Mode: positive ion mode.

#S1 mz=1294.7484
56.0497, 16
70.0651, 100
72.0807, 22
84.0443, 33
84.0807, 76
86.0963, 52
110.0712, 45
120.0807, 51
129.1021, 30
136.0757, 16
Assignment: Small ions: 136.0757 C8H10NO+, 129.1021 C6H13N2O+, 120.0807 C8H10N+, 110.0712 C5H8N3+, 86.0963 C5H12N+, 84.0807 C5H10N+, 84.0443 C4H6NO+, 72.0807 C4H10N+, 70.0651 C4H8N+, 56.0497 C3H6N+. Commonly read as 136.0757 (tyrosine immonium), 120.0807 (phenylalanine immonium), 110.0712 (histidine immonium), though other structures fit. Formula: undetermined. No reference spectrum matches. Observed at 287 s.

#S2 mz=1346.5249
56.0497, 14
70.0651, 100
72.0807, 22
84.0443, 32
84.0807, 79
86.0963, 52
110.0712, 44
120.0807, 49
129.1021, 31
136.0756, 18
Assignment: Small ions: 136.0756 C8H10NO+, 129.1021 C6H13N2O+, 120.0807 C8H10N+, 110.0712 C5H8N3+, 86.0963 C5H12N+, 84.0807 C5H10N+, 84.0443 C4H6NO+, 72.0807 C4H10N+, 70.0651 C4H8N+, 56.0497 C3H6N+. Commonly read as 136.0756 (tyrosine immonium), 120.0807 (phenylalanine immonium), 110.0712 (histidine immonium), though other structures fit. Formula: undetermined. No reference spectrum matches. Observed at 286 s.

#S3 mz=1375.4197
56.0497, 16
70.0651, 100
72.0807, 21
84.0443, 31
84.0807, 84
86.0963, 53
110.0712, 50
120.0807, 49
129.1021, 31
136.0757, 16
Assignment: Small ions: 136.0757 C8H10NO+, 129.1021 C6H13N2O+, 120.0807 C8H10N+, 110.0712 C5H8N3+, 86.0963 C5H12N+, 84.0807 C5H10N+, 84.0443 C4H6NO+, 72.0807 C4H10N+, 70.0651 C4H8N+, 56.0497 C3H6N+. Commonly read as 136.0757 (tyrosine immonium), 120.0807 (phenylalanine immonium), 110.0712 (histidine immonium), though other structures fit. Formula: undetermined. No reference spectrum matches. Observed at 284 s.

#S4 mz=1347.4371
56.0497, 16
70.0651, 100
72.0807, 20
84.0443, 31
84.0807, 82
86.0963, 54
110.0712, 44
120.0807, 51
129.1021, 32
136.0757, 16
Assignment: Small ions: 136.0757 C8H10NO+, 129.1021 C6H13N2O+, 120.0807 C8H10N+, 110.0712 C5H8N3+, 86.0963 C5H12N+, 84.0807 C5H10N+, 84.0443 C4H6NO+, 72.0807 C4H10N+, 70.0651 C4H8N+, 56.0497 C3H6N+. Commonly read as 136.0757 (tyrosine immonium), 120.0807 (phenylalanine immonium), 110.0712 (histidine immonium), though other structures fit. Formula: undetermined. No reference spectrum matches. Observed at 285 s.

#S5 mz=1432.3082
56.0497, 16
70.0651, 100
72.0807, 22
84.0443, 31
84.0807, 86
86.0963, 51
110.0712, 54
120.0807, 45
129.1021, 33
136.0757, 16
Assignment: Small ions: 136.0757 C8H10NO+, 129.1021 C6H13N2O+, 120.0807 C8H10N+, 110.0712 C5H8N3+, 86.0963 C5H12N+, 84.0807 C5H10N+, 84.0443 C4H6NO+, 72.0807 C4H10N+, 70.0651 C4H8N+, 56.0497 C3H6N+. Commonly read as 136.0757 (tyrosine immonium), 120.0807 (phenylalanine immonium), 110.0712 (histidine immonium), though other structures fit. Formula: undetermined. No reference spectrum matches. Observed at 286 s.

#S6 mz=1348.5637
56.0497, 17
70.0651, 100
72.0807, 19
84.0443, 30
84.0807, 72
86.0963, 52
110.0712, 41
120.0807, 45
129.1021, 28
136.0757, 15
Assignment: Small ions: 136.0757 C8H10NO+, 129.1021 C6H13N2O+, 120.0807 C8H10N+, 110.0712 C5H8N3+, 86.0963 C5H12N+, 84.0807 C5H10N+, 84.0443 C4H6NO+, 72.0807 C4H10N+, 70.0651 C4H8N+, 56.0497 C3H6N+. Commonly read as 120.0807 (phenylalanine immonium), 110.0712 (histidine immonium), 86.0963 (leucine or isoleucine immonium), though other structures fit. Formula: undetermined. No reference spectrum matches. Observed at 287 s.

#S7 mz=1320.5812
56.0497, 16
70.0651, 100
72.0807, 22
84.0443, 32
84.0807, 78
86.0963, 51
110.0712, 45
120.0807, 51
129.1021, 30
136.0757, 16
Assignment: Small ions: 136.0757 C8H10NO+, 129.1021 C6H13N2O+, 120.0807 C8H10N+, 110.0712 C5H8N3+, 86.0963 C5H12N+, 84.0807 C5H10N+, 84.0443 C4H6NO+, 72.0807 C4H10N+, 70.0651 C4H8N+, 56.0497 C3H6N+. Commonly read as 136.0757 (tyrosine immonium), 120.0807 (phenylalanine immonium), 110.0712 (histidine immonium), though other structures fit. Formula: undetermined. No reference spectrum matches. Observed at 284 s.

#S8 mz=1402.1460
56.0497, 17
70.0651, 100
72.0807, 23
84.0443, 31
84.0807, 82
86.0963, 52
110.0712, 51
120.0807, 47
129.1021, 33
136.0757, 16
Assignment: Small ions: 136.0757 C8H10NO+, 129.1021 C6H13N2O+, 120.0807 C8H10N+, 110.0712 C5H8N3+, 86.0963 C5H12N+, 84.0807 C5H10N+, 84.0443 C4H6NO+, 72.0807 C4H10N+, 70.0651 C4H8N+, 56.0497 C3H6N+. Commonly read as 136.0757 (tyrosine immonium), 120.0807 (phenylalanine immonium), 110.0712 (histidine immonium), though other structures fit. Formula: undetermined. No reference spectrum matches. Observed at 285 s.

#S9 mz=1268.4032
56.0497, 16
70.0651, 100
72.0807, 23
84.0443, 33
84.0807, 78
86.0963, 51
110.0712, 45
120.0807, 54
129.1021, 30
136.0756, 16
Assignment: Small ions: 136.0756 C8H10NO+, 129.1021 C6H13N2O+, 120.0807 C8H10N+, 110.0712 C5H8N3+, 86.0963 C5H12N+, 84.0807 C5H10N+, 84.0443 C4H6NO+, 72.0807 C4H10N+, 70.0651 C4H8N+, 56.0497 C3H6N+. Commonly read as 136.0756 (tyrosine immonium), 120.0807 (phenylalanine immonium), 110.0712 (histidine immonium), though other structures fit. Formula: undetermined. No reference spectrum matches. Observed at 286 s.

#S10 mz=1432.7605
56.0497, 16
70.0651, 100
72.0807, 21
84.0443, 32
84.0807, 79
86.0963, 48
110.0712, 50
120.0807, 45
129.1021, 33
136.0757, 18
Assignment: Small ions: 136.0757 C8H10NO+, 129.1021 C6H13N2O+, 120.0807 C8H10N+, 110.0712 C5H8N3+, 86.0963 C5H12N+, 84.0807 C5H10N+, 84.0443 C4H6NO+, 72.0807 C4H10N+, 70.0651 C4H8N+, 56.0497 C3H6N+. Commonly read as 136.0757 (tyrosine immonium), 120.0807 (phenylalanine immonium), 110.0712 (histidine immonium), though other structures fit. Formula: undetermined. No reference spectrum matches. Observed at 287 s.

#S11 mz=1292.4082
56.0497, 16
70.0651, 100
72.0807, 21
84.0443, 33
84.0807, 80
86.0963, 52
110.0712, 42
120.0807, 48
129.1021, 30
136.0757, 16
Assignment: Small ions: 136.0757 C8H10NO+, 129.1021 C6H13N2O+, 120.0807 C8H10N+, 110.0712 C5H8N3+, 86.0963 C5H12N+, 84.0807 C5H10N+, 84.0443 C4H6NO+, 72.0807 C4H10N+, 70.0651 C4H8N+, 56.0497 C3H6N+. Commonly read as 136.0757 (tyrosine immonium), 120.0807 (phenylalanine immonium), 110.0712 (histidine immonium), though other structures fit. Formula: undetermined. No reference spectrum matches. Observed at 286 s.

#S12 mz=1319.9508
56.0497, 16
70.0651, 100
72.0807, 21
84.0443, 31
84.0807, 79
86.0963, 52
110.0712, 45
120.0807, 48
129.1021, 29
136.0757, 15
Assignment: Small ions: 136.0757 C8H10NO+, 129.1021 C6H13N2O+, 120.0807 C8H10N+, 110.0712 C5H8N3+, 86.0963 C5H12N+, 84.0807 C5H10N+, 84.0443 C4H6NO+, 72.0807 C4H10N+, 70.0651 C4H8N+, 56.0497 C3H6N+. Commonly read as 120.0807 (phenylalanine immonium), 110.0712 (histidine immonium), 86.0963 (leucine or isoleucine immonium), though other structures fit. Formula: undetermined. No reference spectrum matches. Observed at 286 s.

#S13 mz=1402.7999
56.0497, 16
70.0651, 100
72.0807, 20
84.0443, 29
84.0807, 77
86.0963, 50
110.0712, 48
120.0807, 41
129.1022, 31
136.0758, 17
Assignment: Small ions: 136.0758 C8H10NO+, 129.1022 C6H13N2O+, 120.0807 C8H10N+, 110.0712 C5H8N3+, 86.0963 C5H12N+, 84.0807 C5H10N+, 84.0443 C4H6NO+, 72.0807 C4H10N+, 70.0651 C4H8N+, 56.0497 C3H6N+. Commonly read as 136.0758 (tyrosine immonium), 120.0807 (phenylalanine immonium), 110.0712 (histidine immonium), though other structures fit. Formula: undetermined. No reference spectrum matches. Observed at 284 s.

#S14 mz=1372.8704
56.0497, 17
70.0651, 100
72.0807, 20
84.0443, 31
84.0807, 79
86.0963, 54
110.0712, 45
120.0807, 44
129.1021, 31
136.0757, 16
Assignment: Small ions: 136.0757 C8H10NO+, 129.1021 C6H13N2O+, 120.0807 C8H10N+, 110.0712 C5H8N3+, 86.0963 C5H12N+, 84.0807 C5H10N+, 84.0443 C4H6NO+, 72.0807 C4H10N+, 70.0651 C4H8N+, 56.0497 C3H6N+. Commonly read as 136.0757 (tyrosine immonium), 120.0807 (phenylalanine immonium), 110.0712 (histidine immonium), though other structures fit. Formula: undetermined. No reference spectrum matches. Observed at 285 s.

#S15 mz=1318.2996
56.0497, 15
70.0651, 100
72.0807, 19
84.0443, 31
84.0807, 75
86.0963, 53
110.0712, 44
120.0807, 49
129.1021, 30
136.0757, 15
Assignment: Small ions: 136.0757 C8H10NO+, 129.1021 C6H13N2O+, 120.0807 C8H10N+, 110.0712 C5H8N3+, 86.0963 C5H12N+, 84.0807 C5H10N+, 84.0443 C4H6NO+, 72.0807 C4H10N+, 70.0651 C4H8N+, 56.0497 C3H6N+. Commonly read as 136.0757 (tyrosine immonium), 120.0807 (phenylalanine immonium), 110.0712 (histidine immonium), though other structures fit. Formula: undetermined. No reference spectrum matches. Observed at 285 s.

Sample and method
Organism or sample type: Mus musculus
MS platform: Q Exactive
Study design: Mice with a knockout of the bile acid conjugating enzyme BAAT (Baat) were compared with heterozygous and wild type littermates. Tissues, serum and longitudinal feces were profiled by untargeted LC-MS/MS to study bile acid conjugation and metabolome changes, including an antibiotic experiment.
Run details: material: blood serum; genotype: wild type; extract: 70% methanol
Data set: BAAT knockout mouse metabolome
Accession: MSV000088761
